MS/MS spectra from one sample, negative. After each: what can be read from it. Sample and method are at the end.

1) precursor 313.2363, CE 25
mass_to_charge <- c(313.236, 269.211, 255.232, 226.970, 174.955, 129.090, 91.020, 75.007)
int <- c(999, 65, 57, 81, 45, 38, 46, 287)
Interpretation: Best ion formula, uncertain: C18H33O4-. A better scan would help confirm this. Observed at 174 s.

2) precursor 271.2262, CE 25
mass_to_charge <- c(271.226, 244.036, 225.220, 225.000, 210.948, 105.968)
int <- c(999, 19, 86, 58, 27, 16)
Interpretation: Composition C16H31O3-; not identified further. Observed at 172 s.

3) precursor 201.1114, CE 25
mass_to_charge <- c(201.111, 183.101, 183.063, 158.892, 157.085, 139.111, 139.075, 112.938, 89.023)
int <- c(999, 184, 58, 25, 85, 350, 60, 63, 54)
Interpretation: Best ion formula, uncertain: C10H17O4-. (p = 0.69). Observed at 176 s.
Peak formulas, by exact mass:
- 89.023: C3H5O3-
- 139.075: C8H11O2- (loss of C2H6O2)
- 139.111: C9H15O- (loss of CH2O3)
- 157.085: C8H13O3- (loss of C2H4O)
- 183.101: C10H15O3- (loss of H2O)
- 201.111: C10H17O4- (precursor)

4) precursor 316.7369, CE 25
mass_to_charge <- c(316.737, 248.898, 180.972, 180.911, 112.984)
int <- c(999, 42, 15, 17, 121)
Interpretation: Likely inorganic or metal-containing ion. (p = 0.80). Observed at 174 s.

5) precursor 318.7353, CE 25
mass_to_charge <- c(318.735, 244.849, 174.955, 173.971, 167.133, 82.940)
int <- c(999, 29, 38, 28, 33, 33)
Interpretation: Likely inorganic or metal-containing ion. (p = 0.65). Observed at 173 s.

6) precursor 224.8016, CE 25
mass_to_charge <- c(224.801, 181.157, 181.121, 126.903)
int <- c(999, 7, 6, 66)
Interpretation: Likely inorganic or metal-containing ion. A better scan would help confirm this. (p = 0.78). Observed at 175 s.

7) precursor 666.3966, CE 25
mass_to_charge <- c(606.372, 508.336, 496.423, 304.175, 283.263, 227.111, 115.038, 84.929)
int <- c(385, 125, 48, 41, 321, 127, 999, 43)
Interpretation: No confident formula. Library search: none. Observed at 175 s.

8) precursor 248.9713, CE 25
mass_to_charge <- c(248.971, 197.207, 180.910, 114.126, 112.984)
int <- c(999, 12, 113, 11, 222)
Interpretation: Likely inorganic or metal-containing ion. (p = 0.65). Observed at 172 s.

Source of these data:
MS platform: Thermo Q Exactive Plus Orbitrap
Sample metadata: run type: pooled QC; method: negative mode, reversed phase C18; chromatography: Reversed phase; ACQUITY UPLC CSH C18 (100 x 2.1mm,1.7um); material: Liver
Project: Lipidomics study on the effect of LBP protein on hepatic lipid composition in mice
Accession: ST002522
